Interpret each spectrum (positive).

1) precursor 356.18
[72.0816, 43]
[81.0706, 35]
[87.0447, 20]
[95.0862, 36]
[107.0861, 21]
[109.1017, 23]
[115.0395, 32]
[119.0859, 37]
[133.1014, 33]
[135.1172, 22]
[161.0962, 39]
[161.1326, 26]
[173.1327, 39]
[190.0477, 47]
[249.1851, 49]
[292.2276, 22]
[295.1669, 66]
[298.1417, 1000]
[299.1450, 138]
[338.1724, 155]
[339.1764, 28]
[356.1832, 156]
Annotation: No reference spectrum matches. No confident formula. Elutes at 35.7 min.

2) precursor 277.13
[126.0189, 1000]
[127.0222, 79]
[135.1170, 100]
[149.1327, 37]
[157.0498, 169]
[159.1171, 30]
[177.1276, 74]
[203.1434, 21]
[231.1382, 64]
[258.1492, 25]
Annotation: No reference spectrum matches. No confident formula. Low-mass fragments fit 126.0189 C5H4NO3+. Elutes at 35.7 min.

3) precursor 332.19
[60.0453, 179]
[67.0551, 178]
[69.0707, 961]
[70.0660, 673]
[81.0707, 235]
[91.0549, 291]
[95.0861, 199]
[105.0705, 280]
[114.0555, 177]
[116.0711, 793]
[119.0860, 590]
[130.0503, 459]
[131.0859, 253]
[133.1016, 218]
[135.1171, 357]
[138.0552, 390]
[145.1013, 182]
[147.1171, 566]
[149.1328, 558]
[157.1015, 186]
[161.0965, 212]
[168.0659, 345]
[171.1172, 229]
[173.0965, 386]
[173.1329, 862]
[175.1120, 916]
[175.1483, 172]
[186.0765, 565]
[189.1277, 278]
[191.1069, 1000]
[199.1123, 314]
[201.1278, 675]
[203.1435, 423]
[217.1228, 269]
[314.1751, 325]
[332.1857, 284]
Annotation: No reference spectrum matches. No confident formula. Low-mass fragments fit 171.1172 C13H15+, 157.1015 C12H13+, 149.1328 C11H17+, 147.1171 C11H15+, 145.1013 C11H13+, 133.1016 C10H13+, 131.0859 C10H11+, 130.0503 C5H8NO3+, 119.0860 C9H11+, 116.0711 C5H10NO2+, 114.0555 C5H8NO2+, 105.0705 C8H9+, 95.0861 C7H11+, 91.0549 C7H7+, 81.0707 C6H9+, 70.0660 C4H8N+, 69.0707 C5H9+, 67.0551 C5H7+, 60.0453 C2H6NO+. Commonly read as 91.0549 (benzyl or tropylium), 70.0660 (proline immonium), though other structures fit. Elutes at 35.7 min.

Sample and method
Organism: Aspergillus aculeatus
MS platform: Q Exactive
Study design: Fungal artificial chromosome mass spectrometry (FAC-MS) study in which Aspergillus species extracts are used to detect metabolites from heterologously expressed biosynthetic gene clusters. Runs cover A. aculeatus, A. terreus and A. wentii, four each.
Study: FAC-MS A terreus
MassIVE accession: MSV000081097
